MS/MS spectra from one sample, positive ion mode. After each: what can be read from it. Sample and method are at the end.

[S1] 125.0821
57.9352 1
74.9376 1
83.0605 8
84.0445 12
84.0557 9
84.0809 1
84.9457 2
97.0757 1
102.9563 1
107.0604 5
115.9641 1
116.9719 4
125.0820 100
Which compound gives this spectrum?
Tentative composition C5H9N4+. Retention time: 9.1 min.

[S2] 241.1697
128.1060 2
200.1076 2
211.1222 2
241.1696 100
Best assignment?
Tentatively N,n,n',n'-tetramethylbenzidine, CN(C)c1ccc(-c2ccc(N(C)C)cc2)cc1 (C16H20N2, [M+H]+). Retention time: 9.1 min.

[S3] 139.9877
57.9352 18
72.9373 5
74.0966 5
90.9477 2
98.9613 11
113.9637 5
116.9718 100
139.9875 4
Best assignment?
Reads as nickel adduct ion (NiC4H6N2+). Estimated probability 0.60. Retention time: 9.1 min.

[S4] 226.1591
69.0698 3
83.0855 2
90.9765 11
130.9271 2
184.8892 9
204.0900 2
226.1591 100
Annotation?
Low-mass fragments fit 69.0698 C5H9+. No confident formula. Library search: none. Retention time: 8.9 min.

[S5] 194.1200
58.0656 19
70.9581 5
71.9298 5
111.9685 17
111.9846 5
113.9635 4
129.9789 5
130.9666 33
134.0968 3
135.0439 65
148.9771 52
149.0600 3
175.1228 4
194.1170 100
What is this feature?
Likely formula C11H15NO2 ([M+H]+, ion C11H16NO2+). Retention time: 9.1 min.

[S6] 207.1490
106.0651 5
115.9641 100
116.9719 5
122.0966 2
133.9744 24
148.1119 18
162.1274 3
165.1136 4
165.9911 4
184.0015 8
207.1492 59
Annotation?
Low-mass fragments fit 148.1119 C10H14N+, 106.0651 C7H8N+. No confident formula. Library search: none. Retention time: 8.9 min.

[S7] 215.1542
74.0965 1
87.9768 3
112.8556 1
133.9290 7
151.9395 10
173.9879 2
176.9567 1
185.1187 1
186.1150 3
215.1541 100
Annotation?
Likely inorganic or metal-containing ion. Estimated probability 0.80. Retention time: 9.2 min.

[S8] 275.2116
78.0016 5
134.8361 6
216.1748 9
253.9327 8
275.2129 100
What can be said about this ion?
Likely formula C17H26N2O ([M+H]+, ion C17H27N2O+). Retention time: 9.0 min.

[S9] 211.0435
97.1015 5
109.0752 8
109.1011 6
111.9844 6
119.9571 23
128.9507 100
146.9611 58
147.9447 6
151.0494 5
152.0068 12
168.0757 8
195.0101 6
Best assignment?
Likely inorganic or metal-containing ion. Estimated probability 0.80. Retention time: 9.1 min.

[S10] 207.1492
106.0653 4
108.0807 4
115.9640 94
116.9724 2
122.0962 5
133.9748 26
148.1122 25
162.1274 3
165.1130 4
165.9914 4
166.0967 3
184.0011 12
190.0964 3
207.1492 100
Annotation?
Tentative composition C12H19N2O+. Another ion of the same compound would help confirm this. Retention time: 9.3 min.

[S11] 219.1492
72.0810 2 <C4H10N+>
82.9452 2
88.0668 2
102.0057 2
134.0961 3 <C9H12N+ (C4H7NO lost)>
148.1121 31 <C10H14N+ (C3H5NO lost)>
154.9744 3
160.1125 11 <C11H14N+ (C2H5NO lost)>
162.1279 12 <C11H16N+ (C2H3NO lost)>
174.1274 15 <C12H16N+ (CH3NO lost)>
176.1434 19 <C12H18N+ (HNCO lost)>
177.1127 2
202.1598 2
219.1494 100 <C13H19N2O+ precursor>
Identity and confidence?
Likely formula C13H18N2O ([M+H]+, ion C13H19N2O+). Estimated probability 0.85. Retention time: 9.1 min.

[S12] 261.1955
59.0308 4
176.1426 7 <C12H18N+ (C4H7NO lost)>
194.7847 5
202.1592 19 <C14H20N+ (C2H5NO lost)>
261.1960 100 <C16H25N2O+ precursor>
Annotation?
Likely formula C16H24N2O ([M+H]+, ion C16H25N2O+). Estimated probability 0.82. Retention time: 9.2 min.

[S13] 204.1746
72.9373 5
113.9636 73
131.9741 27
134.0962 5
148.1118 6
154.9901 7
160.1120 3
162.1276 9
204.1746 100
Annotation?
Tentative composition C14H22N+. This spectrum alone may not be enough to confirm it. Some main peaks are unassigned, so the spectrum may be mixed. Retention time: 9.2 min.

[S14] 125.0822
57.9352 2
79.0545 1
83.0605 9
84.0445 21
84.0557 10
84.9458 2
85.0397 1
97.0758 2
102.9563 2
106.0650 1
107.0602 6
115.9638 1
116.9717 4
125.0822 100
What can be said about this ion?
Tentative composition C5H9N4+. Retention time: 9.3 min.

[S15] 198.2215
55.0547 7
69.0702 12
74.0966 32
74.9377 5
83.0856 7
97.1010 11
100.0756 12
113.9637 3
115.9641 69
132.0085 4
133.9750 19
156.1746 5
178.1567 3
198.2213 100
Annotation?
Likely formula C13H27N ([M+H]+, ion C13H28N+). Retention time: 9.1 min.

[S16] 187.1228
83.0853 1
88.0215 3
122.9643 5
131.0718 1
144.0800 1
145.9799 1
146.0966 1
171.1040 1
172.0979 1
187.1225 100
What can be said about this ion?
Low-mass fragments fit 146.0966 C10H12N+, 83.0853 C6H11+. No confident formula. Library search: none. Retention time: 9.3 min.

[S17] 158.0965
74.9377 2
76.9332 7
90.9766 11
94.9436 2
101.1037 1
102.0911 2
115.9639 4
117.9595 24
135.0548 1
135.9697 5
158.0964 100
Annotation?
Likely inorganic or metal-containing ion. Estimated probability 0.80. Retention time: 9.0 min.

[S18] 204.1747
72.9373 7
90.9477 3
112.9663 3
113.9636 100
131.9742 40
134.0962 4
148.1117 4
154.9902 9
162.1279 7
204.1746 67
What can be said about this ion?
Tentative composition C14H22N+. This spectrum alone may not be enough to confirm it. Some main peaks are unassigned, so the spectrum may be mixed. Retention time: 9.0 min.

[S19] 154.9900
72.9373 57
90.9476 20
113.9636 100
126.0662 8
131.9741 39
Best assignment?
Likely inorganic or metal-containing ion. Estimated probability 0.80. Retention time: 9.3 min.

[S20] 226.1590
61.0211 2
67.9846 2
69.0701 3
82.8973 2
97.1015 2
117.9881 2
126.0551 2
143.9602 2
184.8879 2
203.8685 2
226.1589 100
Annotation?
Ion formula C16H20N+; adduct and structure open. A better scan would help confirm this. Retention time: 9.3 min.

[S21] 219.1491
134.0961 4 <C9H12N+ (C4H7NO lost)>
141.8563 2
148.1118 30 <C10H14N+ (C3H5NO lost)>
154.9751 3
155.9340 4
160.1120 14 <C11H14N+ (C2H5NO lost)>
160.1429 2
162.1277 12 <C11H16N+ (C2H3NO lost)>
174.1279 12 <C12H16N+ (CH3NO lost)>
176.1436 17 <C12H18N+ (HNCO lost)>
202.1583 2
219.1494 100 <C13H19N2O+ precursor>
What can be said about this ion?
Likely formula C13H18N2O ([M+H]+, ion C13H19N2O+). Estimated probability 0.85. Retention time: 9.3 min.

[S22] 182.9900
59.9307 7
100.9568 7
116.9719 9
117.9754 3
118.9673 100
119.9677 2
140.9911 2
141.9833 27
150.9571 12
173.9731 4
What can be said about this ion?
Likely inorganic or metal-containing ion. Estimated probability 0.80. Retention time: 9.1 min.

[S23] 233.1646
56.0556 1
56.9581 1
60.9689 1
72.0810 2 <C4H10N+>
104.0086 2
148.1120 21 <C10H14N+ (C4H7NO lost)>
162.1279 10 <C11H16N+ (C3H5NO lost)>
174.1277 22 <C12H16N+ (C2H5NO lost)>
176.1434 3 <C12H18N+ (C2H3NO lost)>
177.0159 2
188.1429 3 <C13H18N+ (CH3NO lost)>
190.1591 7 <C13H20N+ (HNCO lost)>
191.8830 2
233.1649 100 <C14H21N2O+ precursor>
Best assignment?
Likely formula C14H20N2O ([M+H]+, ion C14H21N2O+). Estimated probability 0.80. Retention time: 9.2 min.

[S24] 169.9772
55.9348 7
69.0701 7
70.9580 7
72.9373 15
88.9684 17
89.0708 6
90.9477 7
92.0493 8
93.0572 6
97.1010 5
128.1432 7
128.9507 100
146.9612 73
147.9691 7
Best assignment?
Likely inorganic or metal-containing ion. Estimated probability 0.80. Retention time: 8.9 min.

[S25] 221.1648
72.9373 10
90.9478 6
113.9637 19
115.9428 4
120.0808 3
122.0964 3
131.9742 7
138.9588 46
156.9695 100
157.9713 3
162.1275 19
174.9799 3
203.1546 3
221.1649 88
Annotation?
Likely inorganic or metal-containing ion. Estimated probability 0.80. Retention time: 9.0 min.

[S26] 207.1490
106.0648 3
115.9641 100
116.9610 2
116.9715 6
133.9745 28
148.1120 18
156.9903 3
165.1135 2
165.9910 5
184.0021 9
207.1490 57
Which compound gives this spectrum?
Tentative composition C12H19N2O+. Another ion of the same compound would help confirm this. Retention time: 9.1 min.

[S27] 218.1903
134.0961 3 <C9H12N+ (C6H12 lost)>
135.9262 9
146.0954 1 <C10H12N+ (C5H12 lost)>
148.1120 11 <C10H14N+ (C5H10 lost)>
153.9366 12
154.9743 3
160.1118 6 <C11H14N+ (C4H10 lost)>
162.1276 6 <C11H16N+ (C4H8 lost)>
174.1275 7 <C12H16N+ (C3H8 lost)>
176.1436 8 <C12H18N+ (C3H6 lost)>
202.1594 2 <C14H20N+ (CH4 lost)>
218.1905 100 <C15H24N+ precursor>
Which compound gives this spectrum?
Tentative composition C15H24N+. Estimated probability 0.63. Retention time: 9.2 min.
Possible structures for C15H23N [M+H]+ (probability): 3,5,5,8,8-pentamethyl-6,7-dihydronaphthalen-2-amine, Cc1cc2c(cc1N)C(C)(C)CCC2(C)C (21%) | Myrmicarin 217, CCCc1c(CC)c2n3c1CCC3CCC2 (15%) | something else (64%)

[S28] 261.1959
54.0297 3
74.0000 4
151.8061 4
176.1435 4 <C12H18N+ (C4H7NO lost)>
202.1592 16 <C14H20N+ (C2H5NO lost)>
216.8991 4
261.1956 100 <C16H25N2O+ precursor>
Which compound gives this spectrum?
Likely formula C16H24N2O ([M+H]+, ion C16H25N2O+). Estimated probability 0.78. Retention time: 9.0 min.

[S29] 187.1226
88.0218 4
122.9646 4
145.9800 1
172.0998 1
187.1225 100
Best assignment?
Tentative composition C12H15N2+. Another ion of the same compound would help confirm this. Retention time: 9.0 min.

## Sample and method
Organism or sample type: Rattus norvegicus
Instrument: Q Exactive
Preparation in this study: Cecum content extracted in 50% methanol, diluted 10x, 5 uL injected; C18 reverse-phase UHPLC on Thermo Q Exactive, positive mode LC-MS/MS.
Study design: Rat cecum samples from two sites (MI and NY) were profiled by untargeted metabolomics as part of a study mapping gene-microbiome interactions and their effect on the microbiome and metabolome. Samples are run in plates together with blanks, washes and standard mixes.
Sample metadata: extract: 50% MeOH; setting: site MI; method: C18 reverse phase, positive mode, Q Exactive; material: cecum
Dataset: CMI - SEED - Cecum Metabolomics
